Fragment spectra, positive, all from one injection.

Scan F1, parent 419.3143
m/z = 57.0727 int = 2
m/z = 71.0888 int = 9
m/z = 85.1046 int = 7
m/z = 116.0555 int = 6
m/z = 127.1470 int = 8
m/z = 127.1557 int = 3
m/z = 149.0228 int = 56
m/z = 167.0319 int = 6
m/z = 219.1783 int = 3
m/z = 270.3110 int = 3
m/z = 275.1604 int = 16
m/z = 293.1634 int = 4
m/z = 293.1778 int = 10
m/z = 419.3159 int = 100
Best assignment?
Likely formula C26H42O4 ([M+H]+, ion C26H43O4+). Class: Benzene and substituted derivatives. A better scan would help confirm this. Retention 262 s.
Candidates for C26H42O4 [M+H]+, with the chance of each: Diisononyl phthalate, CC(C)CCCCCCOC(=O)c1ccccc1C(=O)OCCCCCCC(C)C 0.12; bis(4,5,5-trimethylhexyl) benzene-1,2-dicarboxylate, CC(CCCOC(=O)c1ccccc1C(=O)OCCCC(C)C(C)(C)C)C(C)(C)C 0.08; bis(4,5-dimethylheptyl) benzene-1,2-dicarboxylate, CCC(C)C(C)CCCOC(=O)c1ccccc1C(=O)OCCCC(C)C(C)CC 0.06; bis(2,6-dimethylheptyl) benzene-1,2-dicarboxylate, CC(C)CCCC(C)COC(=O)c1ccccc1C(=O)OCC(C)CCCC(C)C 0.06; bis(4,6-dimethylheptyl) benzene-1,2-dicarboxylate, CC(C)CC(C)CCCOC(=O)c1ccccc1C(=O)OCCCC(C)CC(C)C 0.06; other 0.62
Assigned peaks: 127.1470 C9H19+; 149.0228 C8H5O3+; 419.3159 precursor

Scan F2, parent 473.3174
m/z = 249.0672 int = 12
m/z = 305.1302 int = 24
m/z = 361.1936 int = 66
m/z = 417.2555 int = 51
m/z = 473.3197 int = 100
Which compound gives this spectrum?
Best ion formula, uncertain: C29H46O3P+. Retention 284 s.
Candidates for C29H45O3P [M+H]+, with the chance of each: CC(C)(C)c1ccc(OP(C)(=O)Oc2ccc(C(C)(C)C)cc2C(C)(C)C)c(C(C)(C)C)c1 0.30; bis(2,4-ditert-butylphenyl) methyl phosphite, COP(Oc1ccc(C(C)(C)C)cc1C(C)(C)C)Oc1ccc(C(C)(C)C)cc1C(C)(C)C 0.11; Cc1cc(C(C)(C)C)c(OP(O)Oc2ccc(C(C)(C)C)cc2C(C)(C)C)c(C(C)(C)C)c1 0.04; Cc1cc(C(C)(C)C)cc(C(C)(C)C)c1OP(O)Oc1ccc(C(C)(C)C)cc1C(C)(C)C 0.03; other 0.52
Assigned peaks: 249.0672 C13H14O3P+; 305.1302 C17H22O3P+; 361.1936 C21H30O3P+; 417.2555 C25H38O3P+ (C4H8 lost); 473.3197 precursor

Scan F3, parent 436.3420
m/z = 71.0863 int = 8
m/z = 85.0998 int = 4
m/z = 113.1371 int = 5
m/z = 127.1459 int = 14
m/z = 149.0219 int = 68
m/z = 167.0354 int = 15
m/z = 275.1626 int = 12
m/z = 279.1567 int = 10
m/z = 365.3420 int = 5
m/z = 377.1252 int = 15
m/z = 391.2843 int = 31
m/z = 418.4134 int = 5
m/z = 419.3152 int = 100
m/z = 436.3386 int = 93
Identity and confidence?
[M+NH4]+ of C26H42O4; probably Diisononyl phthalate, CC(C)CCCCCCOC(=O)c1ccccc1C(=O)OCCCCCCC(C)C or a near isomer. A better scan would help confirm this. Retention 287 s.
Candidates for C26H42O4 [M+NH4]+, with the chance of each: Diisononyl phthalate, CC(C)CCCCCCOC(=O)c1ccccc1C(=O)OCCCCCCC(C)C 0.39; 2-octadecoxycarbonylbenzoic acid, CCCCCCCCCCCCCCCCCCOC(=O)c1ccccc1C(=O)O 0.03; bis(3,5,5-trimethylhexyl) benzene-1,3-dicarboxylate, CC(CCOC(=O)c1cccc(C(=O)OCCC(C)CC(C)(C)C)c1)CC(C)(C)C 0.03; dinonyl benzene-1,4-dicarboxylate, CCCCCCCCCOC(=O)c1ccc(C(=O)OCCCCCCCCC)cc1 0.03; other 0.52
Assigned peaks: 71.0863 C5H11+; 167.0354 C8H7O4+; 365.3420 C24H45O2+ (C2HNO2 lost); 391.2843 C24H39O4+ (C2H7N lost); 419.3152 C26H43O4+ (NH3 lost); 436.3386 precursor

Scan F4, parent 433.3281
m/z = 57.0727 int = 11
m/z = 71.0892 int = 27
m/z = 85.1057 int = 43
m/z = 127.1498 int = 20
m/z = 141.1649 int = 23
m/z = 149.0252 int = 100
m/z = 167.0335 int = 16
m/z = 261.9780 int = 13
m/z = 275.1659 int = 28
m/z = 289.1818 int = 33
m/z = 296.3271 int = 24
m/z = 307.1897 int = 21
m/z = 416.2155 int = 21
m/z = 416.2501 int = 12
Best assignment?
Ion formula C27H45O4+; adduct and structure open. A better scan would help confirm this. Retention 300 s.

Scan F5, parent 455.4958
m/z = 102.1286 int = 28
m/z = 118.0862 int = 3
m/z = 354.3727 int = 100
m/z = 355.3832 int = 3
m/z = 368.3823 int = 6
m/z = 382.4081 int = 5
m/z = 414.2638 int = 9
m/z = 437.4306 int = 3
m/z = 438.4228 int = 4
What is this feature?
Low-mass fragments fit 102.1286 C6H16N+. Formula candidates: C29H63N2O+ (56% of fragment height). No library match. Retention 336 s.

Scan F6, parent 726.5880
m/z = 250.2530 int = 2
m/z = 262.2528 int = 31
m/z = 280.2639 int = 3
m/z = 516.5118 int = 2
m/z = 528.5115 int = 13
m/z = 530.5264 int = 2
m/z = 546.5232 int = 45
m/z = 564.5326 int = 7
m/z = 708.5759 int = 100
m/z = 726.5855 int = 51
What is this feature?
A weak lead: HexCer 36:2;O2, C42H79NO8, [M+H]+. Retention 379 s.
Assigned peaks: 262.2528 C18H32N+; 546.5232 C36H68NO2+; 564.5326 C36H70NO3+; 708.5759 C42H78NO7+ (H2O lost); 726.5855 precursor

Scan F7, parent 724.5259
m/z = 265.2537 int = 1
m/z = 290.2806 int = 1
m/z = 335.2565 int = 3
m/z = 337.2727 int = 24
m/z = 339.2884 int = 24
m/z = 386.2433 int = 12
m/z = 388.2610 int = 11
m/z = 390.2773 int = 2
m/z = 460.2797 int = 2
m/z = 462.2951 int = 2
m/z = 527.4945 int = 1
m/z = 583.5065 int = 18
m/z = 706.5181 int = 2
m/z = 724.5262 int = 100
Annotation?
A weak lead: PE O-36:5, C41H74NO7P, [M+H]+. Retention 386 s.
Assigned peaks: 335.2565 C21H35O3+; 337.2727 C21H37O3+; 339.2884 C21H39O3+; 460.2797 C23H43NO6P+; 462.2951 C23H45NO6P+; 583.5065 C39H67O3+; 706.5181 C41H73NO6P+ (H2O lost); 724.5262 precursor

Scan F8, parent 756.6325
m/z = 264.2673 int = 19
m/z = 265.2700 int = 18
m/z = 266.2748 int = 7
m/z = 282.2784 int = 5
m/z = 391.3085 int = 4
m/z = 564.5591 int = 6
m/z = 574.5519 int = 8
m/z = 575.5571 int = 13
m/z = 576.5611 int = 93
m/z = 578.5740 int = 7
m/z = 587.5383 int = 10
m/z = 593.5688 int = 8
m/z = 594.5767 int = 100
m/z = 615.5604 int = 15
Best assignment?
Likely the lipid HexCer 38:1;O2 (C44H85NO8, [M+H]+). Retention 427 s.
Assigned peaks: 264.2673 C18H34N+; 282.2784 C18H36NO+; 574.5519 C38H72NO2+; 575.5571 C42H71+; 593.5688 C42H73O+; 615.5604 C37H75O6+

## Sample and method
Organism or sample type: Mus musculus
Run details: time: 16 weeks of age; strain: C57BL/6; treatment: high-fat diet plus streptozotocin; material: dorsal root ganglia
Data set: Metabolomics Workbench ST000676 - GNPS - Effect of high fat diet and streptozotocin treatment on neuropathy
